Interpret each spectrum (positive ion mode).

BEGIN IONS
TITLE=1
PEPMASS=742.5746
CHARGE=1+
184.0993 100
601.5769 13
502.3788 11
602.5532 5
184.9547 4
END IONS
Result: Tentative composition C42H81NO7P+. A better scan would help confirm this. RT 19.7 min.

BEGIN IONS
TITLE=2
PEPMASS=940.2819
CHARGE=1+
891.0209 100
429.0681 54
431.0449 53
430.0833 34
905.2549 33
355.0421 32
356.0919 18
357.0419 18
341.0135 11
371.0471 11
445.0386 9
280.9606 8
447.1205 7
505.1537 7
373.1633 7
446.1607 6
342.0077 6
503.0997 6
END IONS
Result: Likely siloxane background ion. A better scan would help confirm this. Estimated probability 0.93. RT 20.2 min.

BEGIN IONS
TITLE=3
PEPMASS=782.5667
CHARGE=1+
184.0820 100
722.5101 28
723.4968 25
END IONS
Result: Tentative composition C44H81NO8P+. RT 18.7 min.

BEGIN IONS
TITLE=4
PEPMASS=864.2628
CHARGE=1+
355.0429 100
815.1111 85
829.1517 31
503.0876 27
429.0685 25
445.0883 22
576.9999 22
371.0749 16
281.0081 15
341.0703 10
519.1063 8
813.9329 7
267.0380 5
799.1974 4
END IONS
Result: Likely siloxane background ion. A better scan would help confirm this. Estimated probability 0.93. RT 18.8 min.

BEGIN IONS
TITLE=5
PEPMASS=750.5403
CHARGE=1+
392.2701 100
625.5852 48
359.2694 29 C20H40O3P+
626.5215 25
732.5433 16
364.2923 5
END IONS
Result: Tentative composition C43H77NO7P+. Estimated probability 0.61. RT 20.8 min.

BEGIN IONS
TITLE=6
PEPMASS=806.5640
623.5007 100
747.4924 56 C41H73NaO8P+
146.9817 41 C2H5NaO4P+
806.5659 32 C44H82NNaO8P+ precursor
601.5186 24 C39H69O4+
184.0732 6
END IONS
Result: Probably PC 36:3, C44H82NO8P, as [M+Na]+. Estimated probability 0.84. RT 19.4 min.

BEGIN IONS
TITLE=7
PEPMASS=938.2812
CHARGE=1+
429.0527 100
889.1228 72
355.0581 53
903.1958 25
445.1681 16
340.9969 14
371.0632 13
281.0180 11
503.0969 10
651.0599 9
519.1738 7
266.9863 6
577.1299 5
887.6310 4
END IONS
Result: Likely siloxane background ion. A better scan would help confirm this. Estimated probability 0.93. RT 20.3 min.

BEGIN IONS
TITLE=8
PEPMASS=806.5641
623.5011 100
747.4929 56 C41H73NaO8P+
146.9818 49 C2H5NaO4P+
806.5667 35 C44H82NNaO8P+ precursor
601.5190 28 C39H69O4+
184.0734 18
END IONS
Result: Probably PC 36:3, C44H82NO8P, as [M+Na]+. Estimated probability 0.84. RT 19.0 min.

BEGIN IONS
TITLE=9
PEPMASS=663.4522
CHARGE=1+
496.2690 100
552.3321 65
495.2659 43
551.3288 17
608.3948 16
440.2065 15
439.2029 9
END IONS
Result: Likely Tris(2,4-di-tert-butylphenyl)phosphate, CC(C)(C)c1ccc(OP(=O)(Oc2ccc(C(C)(C)C)cc2C(C)(C)C)Oc2ccc(C(C)(C)C)cc2C(C)(C)C)c(C(C)(C)C)c1 (C42H63O4P, [M+H]+). RT 20.9 min.

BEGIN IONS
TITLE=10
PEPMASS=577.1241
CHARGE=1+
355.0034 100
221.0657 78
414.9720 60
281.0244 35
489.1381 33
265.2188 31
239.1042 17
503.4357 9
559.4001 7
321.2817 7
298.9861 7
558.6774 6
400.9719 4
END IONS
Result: Likely siloxane background ion. A better scan would help confirm this. Estimated probability 0.93. RT 20.3 min.

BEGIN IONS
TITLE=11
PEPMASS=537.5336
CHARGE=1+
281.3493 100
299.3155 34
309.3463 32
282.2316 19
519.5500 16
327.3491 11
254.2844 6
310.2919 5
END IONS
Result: Tentative composition C34H69N2O2+. Some main peaks are unassigned, so the spectrum may be mixed. RT 21.2 min.

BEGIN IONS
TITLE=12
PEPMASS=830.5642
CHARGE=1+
647.5013 100
146.9819 60 C2H5NaO4P+
648.5049 40
625.5195 15 C41H69O4+
771.4941 11 C43H73NaO8P+
341.3055 10 C21H41O3+
487.2227 6 C25H37NaO6P+
626.5239 6
772.4977 5
END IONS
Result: Ion C46H82NNaO8P+, likely [M+Na]+ of C46H82NO8P; structure open. Class: Glycerophospholipids. Estimated probability 0.76. RT 19.2 min.

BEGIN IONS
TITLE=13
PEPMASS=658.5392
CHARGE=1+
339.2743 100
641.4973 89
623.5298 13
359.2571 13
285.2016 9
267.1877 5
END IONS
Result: Tentative composition C41H72NO5+. A better scan would help confirm this. RT 21.0 min.

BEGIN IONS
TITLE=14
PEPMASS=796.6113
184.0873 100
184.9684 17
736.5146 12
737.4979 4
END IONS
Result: Tentative composition C46H85NO7P+. The selected precursor is its M+2 isotope peak. Estimated probability 0.84. RT 19.8 min.

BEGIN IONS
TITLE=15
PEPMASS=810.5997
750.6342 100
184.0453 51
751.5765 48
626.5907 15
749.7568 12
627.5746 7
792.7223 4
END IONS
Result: Tentative composition C46H85NO8P+. Some main peaks are unassigned, so the spectrum may be mixed. RT 20.9 min.

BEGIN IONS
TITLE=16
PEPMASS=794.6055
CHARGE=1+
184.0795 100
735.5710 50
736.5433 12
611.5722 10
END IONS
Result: Composition C46H85NO7P+; not identified further. A better scan would help confirm this. Some main peaks are unassigned, so the spectrum may be mixed. RT 19.8 min.

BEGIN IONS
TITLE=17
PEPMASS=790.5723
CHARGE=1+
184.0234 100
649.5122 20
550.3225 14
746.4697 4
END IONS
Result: Tentative composition C46H81NO7P+. A better scan would help confirm this. RT 19.1 min.

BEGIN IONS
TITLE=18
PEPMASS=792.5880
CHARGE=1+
184.0520 100
732.5825 52 C45H81O5P+•
733.5739 28 C44H80NO5P+•
526.3529 10
731.5953 4
END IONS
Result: Tentative composition C46H83NO7P+. A better scan would help confirm this. Estimated probability 0.83. RT 19.7 min.

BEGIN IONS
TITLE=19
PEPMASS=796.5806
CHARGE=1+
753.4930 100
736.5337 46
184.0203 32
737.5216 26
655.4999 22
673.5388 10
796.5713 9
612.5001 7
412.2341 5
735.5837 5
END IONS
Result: Tentative composition C45H83NO8P+. A better scan would help confirm this. Some main peaks are unassigned, so the spectrum may be mixed. RT 19.7 min.

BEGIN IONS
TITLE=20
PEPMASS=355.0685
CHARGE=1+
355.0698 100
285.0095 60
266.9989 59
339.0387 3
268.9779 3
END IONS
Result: Likely siloxane background ion. Estimated probability 0.95. RT 20.3 min.

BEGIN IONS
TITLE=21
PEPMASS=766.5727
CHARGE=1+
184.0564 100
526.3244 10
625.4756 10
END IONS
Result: Tentative composition C44H81NO7P+. RT 19.6 min.

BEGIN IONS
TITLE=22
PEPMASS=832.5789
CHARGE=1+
649.5164 100
146.9817 37 C2H5NaO4P+
773.5083 17 C43H75NaO8P+
627.5341 15
341.3050 7 C21H41O3+
832.5818 5 C46H84NNaO8P+ precursor
489.2372 4 C25H39NaO6P+
END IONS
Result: Tentatively the lipid PC 38:4 (C46H84NO8P, [M+Na]+). Estimated probability 0.50. RT 20.5 min.

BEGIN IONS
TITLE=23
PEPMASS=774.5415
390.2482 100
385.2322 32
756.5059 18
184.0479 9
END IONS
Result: Composition C45H77NO7P+; not identified further. A better scan would help confirm this. RT 19.7 min.

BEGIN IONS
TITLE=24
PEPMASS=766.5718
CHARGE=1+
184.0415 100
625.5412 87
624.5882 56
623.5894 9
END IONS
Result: Tentative composition C44H81NO7P+. RT 18.6 min.

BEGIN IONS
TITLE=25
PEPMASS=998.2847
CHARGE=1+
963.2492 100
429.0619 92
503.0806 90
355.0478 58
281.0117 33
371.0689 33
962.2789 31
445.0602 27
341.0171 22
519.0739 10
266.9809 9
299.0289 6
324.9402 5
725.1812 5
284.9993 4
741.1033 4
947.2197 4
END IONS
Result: Likely siloxane background ion. A better scan would help confirm this. Estimated probability 0.93. RT 18.9 min.

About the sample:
Source: Homo sapiens
Preparation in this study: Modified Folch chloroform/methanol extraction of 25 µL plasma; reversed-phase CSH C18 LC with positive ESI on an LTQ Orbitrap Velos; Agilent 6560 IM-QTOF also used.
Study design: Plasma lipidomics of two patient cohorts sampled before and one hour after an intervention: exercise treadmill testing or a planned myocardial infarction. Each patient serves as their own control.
Extract: modified Folch chloroform/methanol
Material: plasma
Method: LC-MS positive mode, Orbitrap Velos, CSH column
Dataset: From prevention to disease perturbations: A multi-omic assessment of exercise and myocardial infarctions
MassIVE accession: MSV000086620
